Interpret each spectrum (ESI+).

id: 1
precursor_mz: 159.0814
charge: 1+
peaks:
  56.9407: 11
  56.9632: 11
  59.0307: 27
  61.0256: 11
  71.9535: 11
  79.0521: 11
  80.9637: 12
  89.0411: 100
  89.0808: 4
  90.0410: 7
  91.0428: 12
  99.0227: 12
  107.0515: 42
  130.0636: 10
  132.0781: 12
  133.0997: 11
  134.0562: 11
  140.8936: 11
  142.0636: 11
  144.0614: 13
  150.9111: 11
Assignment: Formula: undetermined. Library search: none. tR 22.7 min.

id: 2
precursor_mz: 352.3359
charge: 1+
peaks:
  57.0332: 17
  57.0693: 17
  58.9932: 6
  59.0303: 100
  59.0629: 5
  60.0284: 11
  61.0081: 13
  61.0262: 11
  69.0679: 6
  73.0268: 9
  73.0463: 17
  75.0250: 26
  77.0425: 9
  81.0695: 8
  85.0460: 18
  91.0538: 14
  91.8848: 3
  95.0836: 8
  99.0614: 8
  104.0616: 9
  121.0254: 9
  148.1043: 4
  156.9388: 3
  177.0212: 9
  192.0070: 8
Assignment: Fragments with one fitting formula: 91.0538 C7H7+, 81.0695 C6H9+, 73.0268 C3H5O2+, 57.0693 C4H9+, 57.0332 C3H5O+. Formula: undetermined. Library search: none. tR 22.4 min.

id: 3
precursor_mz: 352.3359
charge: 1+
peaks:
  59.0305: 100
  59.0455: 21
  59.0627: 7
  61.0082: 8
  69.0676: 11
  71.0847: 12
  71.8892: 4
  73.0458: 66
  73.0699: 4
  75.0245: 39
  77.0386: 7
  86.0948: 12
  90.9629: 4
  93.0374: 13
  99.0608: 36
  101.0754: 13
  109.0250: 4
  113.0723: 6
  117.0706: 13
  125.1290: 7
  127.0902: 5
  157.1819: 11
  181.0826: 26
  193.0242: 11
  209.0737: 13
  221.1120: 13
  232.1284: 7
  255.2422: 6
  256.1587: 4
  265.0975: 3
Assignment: Fragments with one fitting formula: 86.0948 C5H12N+, 77.0386 C6H5+, 71.0847 C5H11+. Formula: undetermined. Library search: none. tR 22.3 min.

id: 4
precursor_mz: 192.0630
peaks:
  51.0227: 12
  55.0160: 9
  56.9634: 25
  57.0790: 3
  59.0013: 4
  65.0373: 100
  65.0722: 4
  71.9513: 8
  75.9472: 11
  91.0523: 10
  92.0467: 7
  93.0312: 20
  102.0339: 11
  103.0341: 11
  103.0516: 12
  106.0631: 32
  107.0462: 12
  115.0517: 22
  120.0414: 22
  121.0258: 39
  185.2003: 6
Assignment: Ion formula probably C10H10NO3+. The call may need more than this one scan. Much of the strong signal is not assigned to this ion. tR 22.3 min.

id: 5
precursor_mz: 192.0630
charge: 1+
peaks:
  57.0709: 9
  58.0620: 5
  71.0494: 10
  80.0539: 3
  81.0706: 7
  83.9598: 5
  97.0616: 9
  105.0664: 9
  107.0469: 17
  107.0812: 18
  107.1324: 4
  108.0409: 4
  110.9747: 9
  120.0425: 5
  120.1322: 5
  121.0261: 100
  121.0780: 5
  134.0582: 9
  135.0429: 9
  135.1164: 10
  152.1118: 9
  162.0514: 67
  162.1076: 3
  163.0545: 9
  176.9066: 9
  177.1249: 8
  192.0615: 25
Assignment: Ion formula probably C10H10NO3+. This scan alone may not settle the call. Much of the strong signal is not assigned to this ion. tR 22.6 min.

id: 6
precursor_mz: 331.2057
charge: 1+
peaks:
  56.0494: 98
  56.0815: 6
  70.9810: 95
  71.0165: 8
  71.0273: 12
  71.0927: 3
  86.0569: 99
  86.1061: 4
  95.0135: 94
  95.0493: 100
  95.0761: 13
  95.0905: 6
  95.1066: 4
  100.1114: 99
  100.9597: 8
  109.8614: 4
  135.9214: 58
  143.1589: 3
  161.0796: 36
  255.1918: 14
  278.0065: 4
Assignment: Fragments with one fitting formula: 100.1114 C6H14N+, 95.0493 C6H7O+, 56.0494 C3H6N+. Formula: undetermined. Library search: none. tR 22.4 min.

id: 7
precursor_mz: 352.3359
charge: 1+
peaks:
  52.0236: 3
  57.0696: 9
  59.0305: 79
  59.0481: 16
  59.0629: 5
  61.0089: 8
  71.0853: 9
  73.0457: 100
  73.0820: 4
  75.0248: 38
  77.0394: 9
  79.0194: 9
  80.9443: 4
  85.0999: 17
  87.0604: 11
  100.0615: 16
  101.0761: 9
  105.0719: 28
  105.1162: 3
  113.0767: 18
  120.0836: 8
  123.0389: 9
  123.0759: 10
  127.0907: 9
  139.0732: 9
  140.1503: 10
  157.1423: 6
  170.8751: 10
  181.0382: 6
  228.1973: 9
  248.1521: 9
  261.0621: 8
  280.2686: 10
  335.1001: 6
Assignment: Fragments with one fitting formula: 85.0999 C6H13+, 71.0853 C5H11+, 59.0481 C3H7O+, 57.0696 C4H9+. Formula: undetermined. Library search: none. tR 22.6 min.

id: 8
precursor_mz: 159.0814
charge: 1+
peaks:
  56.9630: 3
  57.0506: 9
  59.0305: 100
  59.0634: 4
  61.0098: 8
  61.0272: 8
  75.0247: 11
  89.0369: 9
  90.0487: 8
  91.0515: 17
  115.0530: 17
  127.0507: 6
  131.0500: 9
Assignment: Formula: undetermined. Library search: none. tR 22.5 min.

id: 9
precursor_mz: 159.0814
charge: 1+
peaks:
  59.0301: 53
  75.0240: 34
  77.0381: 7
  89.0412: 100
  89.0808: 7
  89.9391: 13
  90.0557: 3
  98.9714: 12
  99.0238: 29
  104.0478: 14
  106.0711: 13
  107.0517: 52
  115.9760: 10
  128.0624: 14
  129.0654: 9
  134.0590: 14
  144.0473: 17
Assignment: Fragments with one fitting formula: 77.0381 C6H5+. Formula: undetermined. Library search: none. tR 22.3 min.

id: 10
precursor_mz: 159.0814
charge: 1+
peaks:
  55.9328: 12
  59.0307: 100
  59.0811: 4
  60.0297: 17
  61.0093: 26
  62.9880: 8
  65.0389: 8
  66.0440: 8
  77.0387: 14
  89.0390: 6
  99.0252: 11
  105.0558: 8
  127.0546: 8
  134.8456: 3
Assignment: Fragments with one fitting formula: 77.0387 C6H5+, 65.0389 C5H5+. Formula: undetermined. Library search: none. tR 22.4 min.

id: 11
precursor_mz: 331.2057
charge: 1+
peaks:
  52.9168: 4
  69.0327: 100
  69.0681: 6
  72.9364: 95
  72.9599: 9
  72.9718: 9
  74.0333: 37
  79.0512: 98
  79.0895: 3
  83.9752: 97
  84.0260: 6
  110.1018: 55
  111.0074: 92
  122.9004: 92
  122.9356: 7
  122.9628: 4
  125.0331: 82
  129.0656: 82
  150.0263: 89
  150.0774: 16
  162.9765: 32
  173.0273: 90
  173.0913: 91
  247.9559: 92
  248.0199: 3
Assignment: Fragments with one fitting formula: 125.0331 C5H5N2O2+, 111.0074 C5H3O3+. Formula: undetermined. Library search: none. tR 22.4 min.

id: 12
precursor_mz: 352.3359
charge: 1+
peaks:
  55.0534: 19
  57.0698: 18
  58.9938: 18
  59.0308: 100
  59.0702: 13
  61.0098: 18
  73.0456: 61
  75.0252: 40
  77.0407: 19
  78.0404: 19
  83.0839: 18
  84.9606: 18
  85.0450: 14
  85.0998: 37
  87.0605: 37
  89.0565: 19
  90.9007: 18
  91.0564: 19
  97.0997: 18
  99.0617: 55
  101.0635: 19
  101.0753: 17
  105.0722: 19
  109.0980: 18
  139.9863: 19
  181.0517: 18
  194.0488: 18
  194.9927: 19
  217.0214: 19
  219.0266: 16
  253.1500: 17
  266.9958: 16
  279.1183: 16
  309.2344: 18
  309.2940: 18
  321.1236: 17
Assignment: Fragments with one fitting formula: 97.0997 C7H13+, 85.0998 C6H13+, 83.0839 C6H11+, 57.0698 C4H9+, 55.0534 C4H7+. Formula: undetermined. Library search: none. tR 22.5 min.

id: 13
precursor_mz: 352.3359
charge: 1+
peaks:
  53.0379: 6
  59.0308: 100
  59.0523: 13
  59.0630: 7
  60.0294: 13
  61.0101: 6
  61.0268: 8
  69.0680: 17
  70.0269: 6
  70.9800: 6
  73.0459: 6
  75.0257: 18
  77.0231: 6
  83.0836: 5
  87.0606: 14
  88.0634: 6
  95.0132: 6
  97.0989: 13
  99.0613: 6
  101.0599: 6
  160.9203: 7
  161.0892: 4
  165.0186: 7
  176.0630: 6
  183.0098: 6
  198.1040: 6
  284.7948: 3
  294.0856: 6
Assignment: Fragments with one fitting formula: 101.0599 C5H9O2+, 77.0231 C2H5O3+, 61.0268 C2H5O2+, 53.0379 C4H5+. Formula: undetermined. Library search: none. tR 22.5 min.

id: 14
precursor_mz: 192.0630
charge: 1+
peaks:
  65.0383: 100  # C5H5+
  65.0722: 6
  66.0445: 7
  72.9352: 5
  77.0358: 7
  102.0417: 7
  107.0465: 14
  109.0614: 6
  120.0431: 8  # C7H6NO+ (loss of C3H4O2)
  121.0248: 20
  122.0317: 14
Assignment: Ion formula probably C10H10NO3+. This scan alone may not settle the call. Confidence 0.76. tR 22.6 min.

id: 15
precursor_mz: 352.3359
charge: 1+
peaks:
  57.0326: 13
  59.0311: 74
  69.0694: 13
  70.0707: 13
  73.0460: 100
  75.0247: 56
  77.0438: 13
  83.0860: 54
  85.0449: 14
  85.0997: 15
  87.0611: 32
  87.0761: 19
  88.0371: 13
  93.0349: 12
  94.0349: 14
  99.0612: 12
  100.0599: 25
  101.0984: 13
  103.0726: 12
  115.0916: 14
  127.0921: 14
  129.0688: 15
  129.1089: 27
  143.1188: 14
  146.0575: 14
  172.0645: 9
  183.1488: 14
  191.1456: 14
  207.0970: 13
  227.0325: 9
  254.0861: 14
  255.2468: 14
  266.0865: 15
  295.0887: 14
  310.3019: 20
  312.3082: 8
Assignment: Fragments with one fitting formula: 129.0688 C10H9+, 85.0997 C6H13+, 69.0694 C5H9+, 57.0326 C3H5O+. Formula: undetermined. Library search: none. tR 22.5 min.

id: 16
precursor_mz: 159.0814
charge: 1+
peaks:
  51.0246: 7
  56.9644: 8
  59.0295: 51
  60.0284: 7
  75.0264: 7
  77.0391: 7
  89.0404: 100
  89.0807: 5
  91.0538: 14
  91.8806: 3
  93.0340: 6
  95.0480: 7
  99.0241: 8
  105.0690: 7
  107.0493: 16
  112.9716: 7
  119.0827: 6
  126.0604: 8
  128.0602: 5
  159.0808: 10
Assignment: Fragments with one fitting formula: 107.0493 C7H7O+, 105.0690 C8H9+, 91.0538 C7H7+. Formula: undetermined. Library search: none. tR 22.5 min.

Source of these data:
Organism or sample type: Brachypodium distachyon
Acquired on: 6520 Quadrupole Time-of-Flight LC/MS
Study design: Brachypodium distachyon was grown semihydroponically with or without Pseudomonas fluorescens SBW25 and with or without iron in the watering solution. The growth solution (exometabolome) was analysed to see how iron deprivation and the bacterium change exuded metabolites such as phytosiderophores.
Material: plant growth solution
Strain: Bd21 and SBW25
Project: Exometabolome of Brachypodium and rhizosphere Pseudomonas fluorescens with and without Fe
